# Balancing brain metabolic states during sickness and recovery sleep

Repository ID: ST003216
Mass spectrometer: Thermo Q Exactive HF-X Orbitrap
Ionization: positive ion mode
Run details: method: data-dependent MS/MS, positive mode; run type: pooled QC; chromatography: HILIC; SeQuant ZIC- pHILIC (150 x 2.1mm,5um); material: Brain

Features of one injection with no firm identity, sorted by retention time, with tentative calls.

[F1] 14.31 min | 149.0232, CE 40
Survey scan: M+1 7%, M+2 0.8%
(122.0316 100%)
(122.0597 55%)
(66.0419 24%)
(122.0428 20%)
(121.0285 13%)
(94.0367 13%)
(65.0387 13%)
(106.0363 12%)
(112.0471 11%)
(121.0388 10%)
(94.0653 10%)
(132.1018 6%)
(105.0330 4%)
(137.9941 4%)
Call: Ion formula probably C8H5O3+. Some main peaks are unassigned, so the spectrum may be mixed.

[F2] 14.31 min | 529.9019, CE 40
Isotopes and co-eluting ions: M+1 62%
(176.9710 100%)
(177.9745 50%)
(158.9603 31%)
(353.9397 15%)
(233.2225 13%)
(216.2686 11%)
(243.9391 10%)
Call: Likely inorganic or metal-containing ion. (p = 0.80)

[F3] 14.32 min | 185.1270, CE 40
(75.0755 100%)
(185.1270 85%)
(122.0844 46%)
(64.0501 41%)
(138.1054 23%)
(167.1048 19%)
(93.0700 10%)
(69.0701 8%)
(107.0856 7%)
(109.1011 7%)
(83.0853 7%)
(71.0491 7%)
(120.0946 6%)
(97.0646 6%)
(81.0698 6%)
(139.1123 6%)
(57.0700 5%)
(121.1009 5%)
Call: Small ions: 109.1011 C8H13+, 107.0856 C8H11+, 97.0646 C6H9O+, 93.0700 C7H9+, 83.0853 C6H11+, 81.0698 C6H9+, 71.0491 C4H7O+, 69.0701 C5H9+. No formula scored well. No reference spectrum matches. The spectrum may be mixed.

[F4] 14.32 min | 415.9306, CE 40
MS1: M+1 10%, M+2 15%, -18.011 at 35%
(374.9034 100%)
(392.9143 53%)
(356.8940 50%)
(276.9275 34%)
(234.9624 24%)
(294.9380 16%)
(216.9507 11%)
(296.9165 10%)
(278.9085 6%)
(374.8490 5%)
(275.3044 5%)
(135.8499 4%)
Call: Likely inorganic or metal-containing ion. (p = 0.80)

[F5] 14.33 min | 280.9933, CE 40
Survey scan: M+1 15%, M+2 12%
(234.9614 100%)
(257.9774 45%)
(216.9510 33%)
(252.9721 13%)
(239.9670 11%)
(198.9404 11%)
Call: Likely inorganic or metal-containing ion. (p = 0.80)

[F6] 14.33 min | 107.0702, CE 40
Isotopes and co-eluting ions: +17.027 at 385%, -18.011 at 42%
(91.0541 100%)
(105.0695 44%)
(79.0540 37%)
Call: Likely formula C4H10O3 ([M+H]+, ion C4H11O3+). Some main peaks are unassigned, so the spectrum may be mixed.

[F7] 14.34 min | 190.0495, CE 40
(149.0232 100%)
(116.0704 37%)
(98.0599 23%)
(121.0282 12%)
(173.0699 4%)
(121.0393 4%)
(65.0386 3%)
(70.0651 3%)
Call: Ion formula probably C10H8NO3+. (p = 0.86) The spectrum may be mixed.
Annotated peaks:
  149.0232 = C8H5O3+ (loss of C2H3N)
  121.0282 = C7H5O2+ (loss of C3H3NO)

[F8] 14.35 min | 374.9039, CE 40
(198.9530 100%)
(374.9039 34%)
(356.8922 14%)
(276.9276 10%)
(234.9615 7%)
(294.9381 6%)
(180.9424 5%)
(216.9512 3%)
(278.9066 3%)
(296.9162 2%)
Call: Likely inorganic or metal-containing ion. (p = 0.80) The spectrum may be mixed.

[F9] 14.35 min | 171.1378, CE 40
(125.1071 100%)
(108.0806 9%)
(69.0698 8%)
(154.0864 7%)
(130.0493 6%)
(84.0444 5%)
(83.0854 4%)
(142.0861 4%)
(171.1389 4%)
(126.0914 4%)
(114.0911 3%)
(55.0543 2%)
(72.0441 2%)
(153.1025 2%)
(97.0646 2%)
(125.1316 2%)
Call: Ion formula probably C10H19O2+. The spectrum may be mixed.

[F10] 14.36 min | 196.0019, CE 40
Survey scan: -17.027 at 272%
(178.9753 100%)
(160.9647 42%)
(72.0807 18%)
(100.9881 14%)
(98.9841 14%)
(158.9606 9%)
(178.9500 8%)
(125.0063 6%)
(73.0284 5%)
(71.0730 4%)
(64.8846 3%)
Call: Likely inorganic or metal-containing ion. (p = 0.80)

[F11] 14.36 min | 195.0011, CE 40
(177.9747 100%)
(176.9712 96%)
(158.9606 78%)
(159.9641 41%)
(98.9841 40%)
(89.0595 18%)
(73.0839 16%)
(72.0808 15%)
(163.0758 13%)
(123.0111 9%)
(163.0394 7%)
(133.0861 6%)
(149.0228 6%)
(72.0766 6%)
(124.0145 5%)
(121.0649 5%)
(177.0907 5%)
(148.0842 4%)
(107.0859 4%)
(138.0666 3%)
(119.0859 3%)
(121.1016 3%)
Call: Composition CH10NO6P2+; not identified further. The selected precursor is its M+1 isotope peak. The spectrum may be mixed.

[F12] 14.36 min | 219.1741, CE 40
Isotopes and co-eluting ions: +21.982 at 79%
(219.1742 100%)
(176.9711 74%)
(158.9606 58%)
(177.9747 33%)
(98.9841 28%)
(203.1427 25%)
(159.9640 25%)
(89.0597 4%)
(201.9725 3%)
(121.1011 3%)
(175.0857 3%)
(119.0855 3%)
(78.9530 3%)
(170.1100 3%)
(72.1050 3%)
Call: Ion formula probably C15H23O+. Some main peaks are unassigned, so the spectrum may be mixed.

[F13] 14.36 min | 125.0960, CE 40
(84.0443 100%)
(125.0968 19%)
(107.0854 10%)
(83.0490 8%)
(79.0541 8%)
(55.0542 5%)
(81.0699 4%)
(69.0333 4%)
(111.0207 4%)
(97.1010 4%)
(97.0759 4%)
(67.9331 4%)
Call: Ion formula probably C8H13O+. The spectrum may be mixed.

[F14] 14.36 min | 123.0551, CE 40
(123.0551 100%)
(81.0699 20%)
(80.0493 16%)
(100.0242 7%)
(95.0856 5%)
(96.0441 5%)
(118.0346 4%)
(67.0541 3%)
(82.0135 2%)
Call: Composition C6H7N2O+; not identified further. The spectrum may be mixed.

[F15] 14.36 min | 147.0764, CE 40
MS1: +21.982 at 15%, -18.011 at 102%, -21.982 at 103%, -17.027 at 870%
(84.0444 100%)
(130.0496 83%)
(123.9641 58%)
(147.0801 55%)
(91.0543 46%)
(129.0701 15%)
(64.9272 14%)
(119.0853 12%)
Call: Neutral losses: NH3 to 130.0496. Small ions: 130.0496 C5H8NO3+, 84.0444 C4H6NO+. No formula scored well. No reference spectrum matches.

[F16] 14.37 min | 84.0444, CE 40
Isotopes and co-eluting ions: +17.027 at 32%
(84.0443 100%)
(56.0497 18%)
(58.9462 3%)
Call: Likely formula C4H5NO ([M+H]+, ion C4H6NO+). This scan alone may not settle the call. (p = 0.81).
Annotated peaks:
  84.0443 = C4H6NO+ precursor
  56.0497 = C3H6N+ (loss of CO)
Ranked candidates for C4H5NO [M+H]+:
  3-methylideneazetidin-2-one, C=C1CNC1=O (0.06)
  allyl isocyanate, C=CCN=C=O (0.04)
  none of these (0.90)

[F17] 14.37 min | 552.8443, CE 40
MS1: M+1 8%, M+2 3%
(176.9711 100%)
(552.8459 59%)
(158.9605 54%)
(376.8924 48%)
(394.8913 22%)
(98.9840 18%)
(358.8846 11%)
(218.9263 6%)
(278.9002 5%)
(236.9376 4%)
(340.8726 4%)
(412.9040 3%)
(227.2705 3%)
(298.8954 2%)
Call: Likely inorganic or metal-containing ion. (p = 0.80)

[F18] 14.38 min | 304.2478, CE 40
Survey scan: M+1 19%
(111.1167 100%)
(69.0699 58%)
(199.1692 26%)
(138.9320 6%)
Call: [M+NH4]+ of C16H30O4; probably 2,2,4-Trimethyl-1,3-pentadienol diisobutyrate, CC(C)C(=O)OCC(C)(C)C(OC(=O)C(C)C)C(C)C or a near isomer. (p = 0.82).
Annotated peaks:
  199.1692 = C12H23O2+
  111.1167 = C8H15+
  69.0699 = C5H9+
Ranked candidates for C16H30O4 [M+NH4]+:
  2,2,4-Trimethyl-1,3-pentadienol diisobutyrate, CC(C)C(=O)OCC(C)(C)C(OC(=O)C(C)C)C(C)C (0.45)
  none of these (0.55)

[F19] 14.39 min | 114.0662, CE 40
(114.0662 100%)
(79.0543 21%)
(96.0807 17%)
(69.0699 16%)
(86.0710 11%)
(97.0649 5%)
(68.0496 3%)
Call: Composition C4H8N3O+; not identified further. Another ion of the same compound would help confirm this. The spectrum may be mixed.
